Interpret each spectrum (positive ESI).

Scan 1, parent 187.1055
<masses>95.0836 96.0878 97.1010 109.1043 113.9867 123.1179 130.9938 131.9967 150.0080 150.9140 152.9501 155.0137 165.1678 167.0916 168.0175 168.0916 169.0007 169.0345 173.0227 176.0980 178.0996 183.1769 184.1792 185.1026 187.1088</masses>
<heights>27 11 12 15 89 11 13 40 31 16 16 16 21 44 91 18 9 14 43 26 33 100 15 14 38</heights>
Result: By mass alone: 123.1179 C9H15+. No formula scored well. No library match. Eluted at 326 s.

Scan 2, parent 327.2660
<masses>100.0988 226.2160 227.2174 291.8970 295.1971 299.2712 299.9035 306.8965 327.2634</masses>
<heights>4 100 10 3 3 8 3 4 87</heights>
<ion>"" "C14H28NO+" "" "" "" "C17H35N2O2+" "" "" "C18H35N2O3+ precursor"</ion>
Result: Best ion formula, uncertain: C18H35N2O3+. This scan alone may not settle the call. Eluted at 329 s.

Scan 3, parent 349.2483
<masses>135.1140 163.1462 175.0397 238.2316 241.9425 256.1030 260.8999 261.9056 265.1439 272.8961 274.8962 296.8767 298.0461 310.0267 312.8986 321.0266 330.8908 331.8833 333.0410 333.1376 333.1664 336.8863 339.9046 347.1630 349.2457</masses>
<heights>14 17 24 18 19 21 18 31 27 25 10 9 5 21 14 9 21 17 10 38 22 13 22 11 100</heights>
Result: Composition C18H34N2NaO3+; not identified further. This ion alone may not settle the call. Eluted at 329 s.

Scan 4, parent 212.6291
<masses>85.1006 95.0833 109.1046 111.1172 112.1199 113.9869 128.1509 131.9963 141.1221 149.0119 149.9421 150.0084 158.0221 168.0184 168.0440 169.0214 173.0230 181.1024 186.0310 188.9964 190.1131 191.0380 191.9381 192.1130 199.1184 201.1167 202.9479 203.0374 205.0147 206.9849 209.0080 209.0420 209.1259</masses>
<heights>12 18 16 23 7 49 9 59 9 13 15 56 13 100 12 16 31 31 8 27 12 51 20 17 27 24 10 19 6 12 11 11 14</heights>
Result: No formula scored well. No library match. Eluted at 367 s.

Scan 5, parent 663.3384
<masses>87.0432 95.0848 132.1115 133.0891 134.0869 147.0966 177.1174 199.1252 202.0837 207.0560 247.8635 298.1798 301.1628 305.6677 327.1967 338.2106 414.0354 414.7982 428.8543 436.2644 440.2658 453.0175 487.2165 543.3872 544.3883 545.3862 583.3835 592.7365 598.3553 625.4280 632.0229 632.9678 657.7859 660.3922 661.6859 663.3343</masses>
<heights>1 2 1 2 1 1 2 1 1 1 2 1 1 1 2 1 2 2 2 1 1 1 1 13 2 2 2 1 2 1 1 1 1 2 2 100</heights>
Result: Neutral losses: SO3 to 583.3835. By mass alone: 132.1115 C5H14N3O+, 87.0432 C4H7O2+. No formula scored well. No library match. Eluted at 382 s.

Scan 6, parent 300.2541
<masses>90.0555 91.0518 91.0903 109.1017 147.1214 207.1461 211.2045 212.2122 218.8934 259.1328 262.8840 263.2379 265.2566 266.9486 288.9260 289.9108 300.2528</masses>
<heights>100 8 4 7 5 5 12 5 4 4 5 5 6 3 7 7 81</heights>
<ion>"C3H8NO2+" "" "" "C8H13+" "" "" "C14H27O+" "" "" "" "" "" "" "" "" "" "C17H34NO3+ precursor"</ion>
Result: C17H34NO3+; most likely C17H33NO3 as [M+H]+. No structure assigned. Eluted at 384 s.
Ranked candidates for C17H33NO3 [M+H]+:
Ala-C14:0, CCCCCCCCCCCCCC(=O)NC(C)C(=O)O (25%)
2-[methyl(tetradecanoyl)amino]acetic acid, CCCCCCCCCCCCCC(=O)N(C)CC(=O)O (11%)
not listed (64%)

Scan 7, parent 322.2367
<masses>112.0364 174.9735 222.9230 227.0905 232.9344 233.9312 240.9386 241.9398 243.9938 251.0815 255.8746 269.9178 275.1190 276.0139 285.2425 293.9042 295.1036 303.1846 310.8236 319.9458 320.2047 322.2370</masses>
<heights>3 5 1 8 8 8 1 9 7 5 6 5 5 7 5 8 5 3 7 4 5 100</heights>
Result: Composition C17H33NNaO3+; not identified further. This ion alone may not settle the call. Eluted at 388 s.

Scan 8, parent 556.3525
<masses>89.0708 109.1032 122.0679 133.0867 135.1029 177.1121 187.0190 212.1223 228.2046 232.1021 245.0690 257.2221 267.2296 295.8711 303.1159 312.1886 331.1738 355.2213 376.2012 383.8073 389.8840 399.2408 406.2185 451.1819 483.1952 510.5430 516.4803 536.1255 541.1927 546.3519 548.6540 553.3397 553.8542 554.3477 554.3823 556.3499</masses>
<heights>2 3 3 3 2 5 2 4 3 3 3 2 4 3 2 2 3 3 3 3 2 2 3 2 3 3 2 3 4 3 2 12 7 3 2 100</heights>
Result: By mass alone: 109.1032 C8H13+, 89.0708 C3H9N2O+. No formula scored well. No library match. Eluted at 389 s.

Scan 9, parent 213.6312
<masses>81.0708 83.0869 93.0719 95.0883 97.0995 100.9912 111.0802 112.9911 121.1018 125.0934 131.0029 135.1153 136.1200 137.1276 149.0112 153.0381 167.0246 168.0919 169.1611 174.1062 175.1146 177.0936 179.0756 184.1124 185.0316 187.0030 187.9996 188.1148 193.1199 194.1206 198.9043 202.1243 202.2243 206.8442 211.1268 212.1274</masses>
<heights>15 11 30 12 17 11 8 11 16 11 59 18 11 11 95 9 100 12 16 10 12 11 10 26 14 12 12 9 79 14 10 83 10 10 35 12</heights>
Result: No formula scored well. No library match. Eluted at 401 s.

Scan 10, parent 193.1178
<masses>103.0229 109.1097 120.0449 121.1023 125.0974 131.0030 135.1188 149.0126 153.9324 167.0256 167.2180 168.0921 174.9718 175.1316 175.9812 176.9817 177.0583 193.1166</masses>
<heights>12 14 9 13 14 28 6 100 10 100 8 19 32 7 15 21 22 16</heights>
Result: No formula scored well. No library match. Eluted at 406 s.

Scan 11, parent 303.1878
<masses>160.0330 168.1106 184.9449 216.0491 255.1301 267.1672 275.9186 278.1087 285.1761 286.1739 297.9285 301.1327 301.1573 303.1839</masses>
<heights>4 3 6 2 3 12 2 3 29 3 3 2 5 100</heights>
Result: Neutral losses: H2O to 285.1761, 2 H2O to 267.1672. No formula scored well. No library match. Eluted at 419 s.

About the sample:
Sample origin: Homo sapiens
MS platform: maXis
Study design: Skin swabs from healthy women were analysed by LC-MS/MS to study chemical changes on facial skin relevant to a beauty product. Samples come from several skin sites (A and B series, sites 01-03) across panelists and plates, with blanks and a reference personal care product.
Run details: clinical group: healthy; method: C18 reverse phase, ESI positive, maXis; extract: ethanol-water 1:1; material: facial skin swab
Data set: Shiseido skin samples
Keywords: skin, beauty products
